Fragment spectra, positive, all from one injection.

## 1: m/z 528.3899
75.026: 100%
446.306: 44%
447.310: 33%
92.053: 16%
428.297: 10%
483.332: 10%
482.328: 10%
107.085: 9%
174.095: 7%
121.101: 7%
Ion formula probably C29H55N2O4S+. Class: Steroids and steroid derivatives. The selected precursor is its M+1 isotope peak. Retention time: 5.7 min.

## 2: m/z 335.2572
335.258: 100% C21H35O3+ (precursor)
123.080: 47% C8H11O+
179.143: 37% C12H19O+
288.880: 27%
169.881: 23%
151.111: 21% C10H15O+
230.873: 20%
109.065: 19% C7H9O+
95.085: 17% C7H11+
91.062: 11%
Ion formula probably C21H35O3+. Retention time: 8.2 min.

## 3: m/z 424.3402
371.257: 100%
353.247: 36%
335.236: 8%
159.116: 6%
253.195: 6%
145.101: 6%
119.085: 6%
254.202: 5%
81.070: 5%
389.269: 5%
Small ions: 159.116 C12H15+, 145.101 C11H13+, 119.085 C9H11+, 81.070 C6H9+. Retention time: 6.1 min.

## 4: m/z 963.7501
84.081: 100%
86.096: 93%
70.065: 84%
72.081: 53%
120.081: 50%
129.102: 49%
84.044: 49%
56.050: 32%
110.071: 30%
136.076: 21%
Small ions: 136.076 C8H10NO+, 129.102 C6H13N2O+, 120.081 C8H10N+, 110.071 C5H8N3+, 86.096 C5H12N+, 84.081 C5H10N+, 84.044 C4H6NO+, 72.081 C4H10N+, 70.065 C4H8N+, 56.050 C3H6N+. Retention time: 5.3 min.

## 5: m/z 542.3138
108.048: 100% C3H10NOS+
424.284: 90% C27H38NO3+
496.308: 71% C27H46NO5S+ (loss of CH2O2)
337.252: 69%
497.311: 49%
88.039: 44% C3H6NO2+
378.278: 35% C26H36NO+
209.132: 34% C16H17+
98.060: 33% C5H8NO+
319.240: 30%
Likely formula C28H47NO7S ([M+H]+, ion C28H48NO7S+). Class: Steroids and steroid derivatives. Retention time: 5.5 min.

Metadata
Organism: Mus musculus
MS platform: Q Exactive
Material: ileum
Genotype: Baat knockout
Extract: 70% methanol
Data set: BAAT knockout mouse metabolome
Repository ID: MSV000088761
